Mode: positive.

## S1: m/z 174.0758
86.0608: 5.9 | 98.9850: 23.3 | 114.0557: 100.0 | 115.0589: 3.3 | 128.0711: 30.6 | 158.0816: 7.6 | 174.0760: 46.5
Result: Fragments with one fitting formula: 128.0711 C6H10NO2+, 114.0557 C5H8NO2+, 86.0608 C4H8NO+. RT 12.4 min.

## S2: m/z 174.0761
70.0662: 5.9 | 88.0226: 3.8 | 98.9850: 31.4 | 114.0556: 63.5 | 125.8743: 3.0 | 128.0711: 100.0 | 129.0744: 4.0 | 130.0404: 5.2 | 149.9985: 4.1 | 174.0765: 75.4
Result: Fragments with one fitting formula: 130.0404 C7H4N3+, 128.0711 C6H10NO2+, 114.0556 C5H8NO2+. RT 12.0 min.

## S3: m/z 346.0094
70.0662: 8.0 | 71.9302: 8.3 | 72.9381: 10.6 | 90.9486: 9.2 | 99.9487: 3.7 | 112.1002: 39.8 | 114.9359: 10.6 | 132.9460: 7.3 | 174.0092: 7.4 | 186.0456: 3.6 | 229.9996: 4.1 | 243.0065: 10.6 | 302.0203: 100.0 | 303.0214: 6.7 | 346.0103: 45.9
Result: Probably not a sample metabolite as such: iron adduct ion, FeC10H14N2O8+. RT 12.1 min.

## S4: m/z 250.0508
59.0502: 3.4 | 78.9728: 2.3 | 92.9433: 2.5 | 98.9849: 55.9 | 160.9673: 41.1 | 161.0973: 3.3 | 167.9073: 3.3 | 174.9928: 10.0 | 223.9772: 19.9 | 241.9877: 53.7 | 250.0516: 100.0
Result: Reads as inorganic or metal-containing ion. RT 12.1 min.

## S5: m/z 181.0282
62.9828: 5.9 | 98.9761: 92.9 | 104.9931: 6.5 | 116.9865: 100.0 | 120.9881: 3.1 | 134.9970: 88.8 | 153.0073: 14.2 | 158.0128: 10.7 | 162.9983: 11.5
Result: Probably not a sample metabolite as such: calcium adduct ion, CaC6H9N2O2+. RT 12.1 min.

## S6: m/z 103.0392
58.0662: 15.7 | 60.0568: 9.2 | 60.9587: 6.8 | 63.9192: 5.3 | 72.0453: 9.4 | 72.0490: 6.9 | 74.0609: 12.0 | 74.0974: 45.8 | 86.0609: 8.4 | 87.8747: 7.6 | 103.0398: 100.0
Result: Unassigned. RT 12.1 min.

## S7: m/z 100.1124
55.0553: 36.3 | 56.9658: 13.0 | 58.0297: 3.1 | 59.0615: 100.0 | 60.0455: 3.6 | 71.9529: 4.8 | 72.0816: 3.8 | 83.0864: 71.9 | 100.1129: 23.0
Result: Fragments with one fitting formula: 83.0864 C6H11+. RT 12.0 min.

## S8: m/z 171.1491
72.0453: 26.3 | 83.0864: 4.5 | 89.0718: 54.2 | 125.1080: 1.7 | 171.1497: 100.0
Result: Fragments with one fitting formula: 89.0718 C3H9N2O+, 83.0864 C6H11+, 72.0453 C3H6NO+. RT 12.0 min.

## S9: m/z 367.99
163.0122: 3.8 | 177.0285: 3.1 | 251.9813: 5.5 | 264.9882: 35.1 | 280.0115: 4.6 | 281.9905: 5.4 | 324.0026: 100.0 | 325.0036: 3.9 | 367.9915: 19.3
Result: Probably not a sample metabolite as such: iron adduct ion, FeC9H14NO11+. RT 12.2 min.

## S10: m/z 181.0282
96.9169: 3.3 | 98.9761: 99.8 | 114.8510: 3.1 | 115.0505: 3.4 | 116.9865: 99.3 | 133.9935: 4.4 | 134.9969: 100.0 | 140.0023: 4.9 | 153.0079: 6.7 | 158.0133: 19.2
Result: Probably not a sample metabolite as such: calcium adduct ion, CaC6H9N2O2+. RT 12.4 min.

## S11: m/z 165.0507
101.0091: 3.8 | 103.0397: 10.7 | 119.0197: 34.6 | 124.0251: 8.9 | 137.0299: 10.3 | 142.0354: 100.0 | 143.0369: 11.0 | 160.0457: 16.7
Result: Probably not a sample metabolite as such: magnesium adduct ion, MgC6H9N2O2+. RT 12.2 min.

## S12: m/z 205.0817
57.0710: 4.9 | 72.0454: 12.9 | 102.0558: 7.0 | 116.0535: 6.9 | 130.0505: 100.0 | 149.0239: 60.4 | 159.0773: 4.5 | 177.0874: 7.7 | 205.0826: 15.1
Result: Fragments with one fitting formula: 130.0505 C5H8NO3+, 102.0558 C4H8NO2+, 72.0454 C3H6NO+. RT 12.2 min.

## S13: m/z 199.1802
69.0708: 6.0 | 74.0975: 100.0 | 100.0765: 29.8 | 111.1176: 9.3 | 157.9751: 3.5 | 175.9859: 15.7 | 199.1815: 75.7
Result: Fragments with one fitting formula: 111.1176 C8H15+, 100.0765 C5H10NO+, 74.0975 C4H12N+, 69.0708 C5H9+. RT 12.3 min.

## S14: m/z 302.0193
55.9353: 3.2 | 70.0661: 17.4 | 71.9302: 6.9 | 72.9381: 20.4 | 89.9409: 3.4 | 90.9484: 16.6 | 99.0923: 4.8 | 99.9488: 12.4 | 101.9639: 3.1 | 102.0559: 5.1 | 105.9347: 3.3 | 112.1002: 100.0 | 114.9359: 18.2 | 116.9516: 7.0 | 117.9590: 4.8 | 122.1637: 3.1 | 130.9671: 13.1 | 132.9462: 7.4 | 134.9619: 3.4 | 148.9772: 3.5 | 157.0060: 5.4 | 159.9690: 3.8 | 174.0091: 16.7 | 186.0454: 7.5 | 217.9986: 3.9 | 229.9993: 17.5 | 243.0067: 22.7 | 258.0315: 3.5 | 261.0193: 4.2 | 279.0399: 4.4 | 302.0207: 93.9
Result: Fragments with one fitting formula: 102.0559 C4H8NO2+, 70.0661 C4H8N+. RT 12.2 min.

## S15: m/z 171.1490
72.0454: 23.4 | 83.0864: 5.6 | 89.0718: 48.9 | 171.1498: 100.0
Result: Fragments with one fitting formula: 89.0718 C3H9N2O+, 83.0864 C6H11+, 72.0454 C3H6NO+. RT 12.2 min.

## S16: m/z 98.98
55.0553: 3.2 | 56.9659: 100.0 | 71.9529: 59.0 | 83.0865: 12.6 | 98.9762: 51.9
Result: Reads as inorganic or metal-containing ion. RT 12.2 min.

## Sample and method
Species: Cellulomonas_sp
Instrument: Q Exactive
Preparation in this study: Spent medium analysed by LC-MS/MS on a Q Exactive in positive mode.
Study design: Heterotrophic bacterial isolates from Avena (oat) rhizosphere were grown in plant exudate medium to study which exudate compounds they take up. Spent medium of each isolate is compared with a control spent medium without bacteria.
Run details: method: Q Exactive, positive mode, LC-MS/MS; material: spent medium; treatment: bacterial isolate incubation in plant exudates; strain: URHD0024
Project: Avena isolates exudates uptake
